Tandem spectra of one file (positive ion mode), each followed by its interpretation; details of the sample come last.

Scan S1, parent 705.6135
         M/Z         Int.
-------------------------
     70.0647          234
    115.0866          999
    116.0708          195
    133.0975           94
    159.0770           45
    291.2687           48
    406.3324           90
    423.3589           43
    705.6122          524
C43H81N2O5+; most likely C43H80N2O5 as [M+H]+. No structure assigned. Confidence 0.98. Observed at 23.6 min.
Peak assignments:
  70.0647 C4H8N+
  115.0866 C5H11N2O+
  116.0708 C5H10NO2+
  133.0975 C5H13N2O2+
  159.0770 C6H11N2O3+
  291.2687 C20H35O+
  406.3324 C25H44NO3+
  423.3589 C25H47N2O3+
  705.6122 C43H81N2O5+ precursor
Chance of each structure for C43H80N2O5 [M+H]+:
  CCCCCCCCC=CCCCCCCCC(=O)OC(C=CCCCCCCCC)CCCCCCCCC(=O)NC(CCCN)C(=O)O: 0.17
  CCCCCCCCC=CCCCCCCCC(=O)OC(CCCCCCCC=CCCCCCCCC)CC(=O)NC(CCCN)C(=O)O (in silico): 0.08
  CCCCCCC=CCC=CCCCCCCCCCC(=O)OC(CCCCCCCC)CCCCCCCC(=O)NC(CCCN)C(=O)O: 0.04
  none of these: 0.71

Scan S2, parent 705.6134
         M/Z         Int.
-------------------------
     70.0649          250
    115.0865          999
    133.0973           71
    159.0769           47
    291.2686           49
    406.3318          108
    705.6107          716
C43H81N2O5+; most likely C43H80N2O5 as [M+H]+. No structure assigned. Confidence 0.99. Observed at 23.9 min.
Peak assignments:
  70.0649 C4H8N+
  115.0865 C5H11N2O+
  133.0973 C5H13N2O2+
  159.0769 C6H11N2O3+
  291.2686 C20H35O+
  406.3318 C25H44NO3+
  705.6107 C43H81N2O5+ precursor
Chance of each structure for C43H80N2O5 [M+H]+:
  CCCCCCCCC=CCCCCCCCC(=O)OC(C=CCCCCCCCC)CCCCCCCCC(=O)NC(CCCN)C(=O)O: 0.17
  CCCCCCCCC=CCCCCCCCC(=O)OC(CCCCCCCC=CCCCCCCCC)CC(=O)NC(CCCN)C(=O)O (in silico): 0.08
  CCCCCCC=CCC=CCCCCCCCCCC(=O)OC(CCCCCCCC)CCCCCCCC(=O)NC(CCCN)C(=O)O: 0.04
  none of these: 0.71

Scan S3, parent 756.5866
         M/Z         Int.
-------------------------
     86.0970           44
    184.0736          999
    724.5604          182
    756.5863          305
Ion formula probably C43H83NO7P+. Class: Glycerophospholipids. Confidence 0.68. Observed at 23.5 min.
Peak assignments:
  86.0970 C5H12N+
  184.0736 C5H15NO4P+
  724.5604 C42H79NO6P+ loss of CH4O
  756.5863 C43H83NO7P+ precursor

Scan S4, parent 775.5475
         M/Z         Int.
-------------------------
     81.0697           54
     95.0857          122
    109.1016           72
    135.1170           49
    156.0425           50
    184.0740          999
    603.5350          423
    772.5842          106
Small ions: 109.1016 C8H13+, 95.0857 C7H11+, 81.0697 C6H9+. Observed at 23.6 min.

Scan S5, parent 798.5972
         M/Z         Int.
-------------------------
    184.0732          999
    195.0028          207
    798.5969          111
Ion formula probably C45H85NO8P+. Observed at 23.5 min.
Peak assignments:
  184.0732 C5H15NO4P+
  798.5969 C45H85NO8P+ precursor

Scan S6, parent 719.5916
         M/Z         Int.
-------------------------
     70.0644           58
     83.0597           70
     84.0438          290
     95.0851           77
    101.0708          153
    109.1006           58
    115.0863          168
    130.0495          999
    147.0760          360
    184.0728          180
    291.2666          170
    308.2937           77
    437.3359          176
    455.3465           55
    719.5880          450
Ion formula probably C43H79N2O6+. Confidence 0.69. Observed at 23.5 min.
Peak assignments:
  70.0644 C4H8N+
  83.0597 C4H7N2+
  84.0438 C4H6NO+
  95.0851 C7H11+
  101.0708 C4H9N2O+
  109.1006 C8H13+
  115.0863 C5H11N2O+
  130.0495 C5H8NO3+
  147.0760 C5H11N2O3+
  184.0728 C9H12O4+•
  308.2937 C20H38NO+
  437.3359 C25H45N2O4+
  455.3465 C25H47N2O5+
  719.5880 C43H79N2O6+ precursor
Chance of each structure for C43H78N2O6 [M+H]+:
  CCCCCCCCC=CCCCCCCCC(=O)OC(CCCCCCCC=CCCCCCCCC)CC(=O)NC(CCC(N)=O)C(=O)O (in silico): 0.11
  CCCCCCCCC=CCCCCCCCC(=O)OC(C=CCCCCCCCC)CCCCCCCCC(=O)NC(CCC(N)=O)C(=O)O (in silico): 0.03
  CCCCCCC=CCCCCCCCC(=O)OC(CCCC=CCCCCCCCC)CCCCCCCC(=O)NC(CCC(N)=O)C(=O)O (in silico): 0.03
  none of these: 0.83

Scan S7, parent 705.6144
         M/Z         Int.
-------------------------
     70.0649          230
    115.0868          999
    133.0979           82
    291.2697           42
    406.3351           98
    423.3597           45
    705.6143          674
C43H81N2O5+; most likely C43H80N2O5 as [M+H]+. No structure assigned. Confidence 0.99. Observed at 23.6 min.
Peak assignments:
  70.0649 C4H8N+
  115.0868 C5H11N2O+
  133.0979 C5H13N2O2+
  291.2697 C20H35O+
  423.3597 C25H47N2O3+
  705.6143 C43H81N2O5+ precursor
Chance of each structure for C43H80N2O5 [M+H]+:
  CCCCCCCCC=CCCCCCCCC(=O)OC(C=CCCCCCCCC)CCCCCCCCC(=O)NC(CCCN)C(=O)O: 0.17
  CCCCCCCCC=CCCCCCCCC(=O)OC(CCCCCCCC=CCCCCCCCC)CC(=O)NC(CCCN)C(=O)O (in silico): 0.08
  CCCCCCC=CCC=CCCCCCCCCCC(=O)OC(CCCCCCCC)CCCCCCCC(=O)NC(CCCN)C(=O)O: 0.04
  none of these: 0.71

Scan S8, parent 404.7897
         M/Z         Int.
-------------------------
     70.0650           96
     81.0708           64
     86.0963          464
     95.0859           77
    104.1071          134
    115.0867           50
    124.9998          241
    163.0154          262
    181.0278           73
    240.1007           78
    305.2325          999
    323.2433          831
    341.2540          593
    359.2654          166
Small ions: 104.1071 C5H14NO+, 95.0859 C7H11+, 86.0963 C5H12N+, 70.0650 C4H8N+. Often a marker: 86.0963 (leucine or isoleucine immonium); isomers are possible. Observed at 23.8 min.

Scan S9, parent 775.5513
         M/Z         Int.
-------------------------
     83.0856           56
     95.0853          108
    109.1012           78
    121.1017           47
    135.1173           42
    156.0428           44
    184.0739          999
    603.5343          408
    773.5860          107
Small ions: 109.1012 C8H13+, 95.0853 C7H11+, 83.0856 C6H11+. Observed at 23.6 min.

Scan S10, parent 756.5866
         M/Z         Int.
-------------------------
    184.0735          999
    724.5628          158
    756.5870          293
Ion formula probably C43H83NO7P+. Class: Glycerophospholipids. Confidence 0.68. Observed at 23.6 min.
Peak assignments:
  184.0735 C5H15NO4P+
  724.5628 C42H79NO6P+ loss of CH4O
  756.5870 C43H83NO7P+ precursor

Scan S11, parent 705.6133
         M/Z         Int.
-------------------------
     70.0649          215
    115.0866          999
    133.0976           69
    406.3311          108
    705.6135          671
C43H81N2O5+; most likely C43H80N2O5 as [M+H]+. No structure assigned. Confidence 0.99. Observed at 23.8 min.
Peak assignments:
  70.0649 C4H8N+
  115.0866 C5H11N2O+
  133.0976 C5H13N2O2+
  406.3311 C25H44NO3+
  705.6135 C43H81N2O5+ precursor
Chance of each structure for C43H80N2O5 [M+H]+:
  CCCCCCCCC=CCCCCCCCC(=O)OC(C=CCCCCCCCC)CCCCCCCCC(=O)NC(CCCN)C(=O)O: 0.17
  CCCCCCCCC=CCCCCCCCC(=O)OC(CCCCCCCC=CCCCCCCCC)CC(=O)NC(CCCN)C(=O)O (in silico): 0.08
  CCCCCCC=CCC=CCCCCCCCCCC(=O)OC(CCCCCCCC)CCCCCCCC(=O)NC(CCCN)C(=O)O: 0.04
  none of these: 0.71

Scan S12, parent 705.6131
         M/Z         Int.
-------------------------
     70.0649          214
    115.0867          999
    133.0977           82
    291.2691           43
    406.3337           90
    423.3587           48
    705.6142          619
C43H81N2O5+; most likely C43H80N2O5 as [M+H]+. No structure assigned. Confidence 0.99. Observed at 23.6 min.
Peak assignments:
  70.0649 C4H8N+
  115.0867 C5H11N2O+
  133.0977 C5H13N2O2+
  291.2691 C20H35O+
  406.3337 C25H44NO3+
  423.3587 C25H47N2O3+
  705.6142 C43H81N2O5+ precursor
Chance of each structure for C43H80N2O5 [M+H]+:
  CCCCCCCCC=CCCCCCCCC(=O)OC(C=CCCCCCCCC)CCCCCCCCC(=O)NC(CCCN)C(=O)O: 0.17
  CCCCCCCCC=CCCCCCCCC(=O)OC(CCCCCCCC=CCCCCCCCC)CC(=O)NC(CCCN)C(=O)O (in silico): 0.08
  CCCCCCC=CCC=CCCCCCCCCCC(=O)OC(CCCCCCCC)CCCCCCCC(=O)NC(CCCN)C(=O)O: 0.04
  none of these: 0.71

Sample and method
Organism: Thalassobius
Acquired on: impact II
Extract: Lyophilized
Medium: agar
Strain: Cn-5-15
Dataset: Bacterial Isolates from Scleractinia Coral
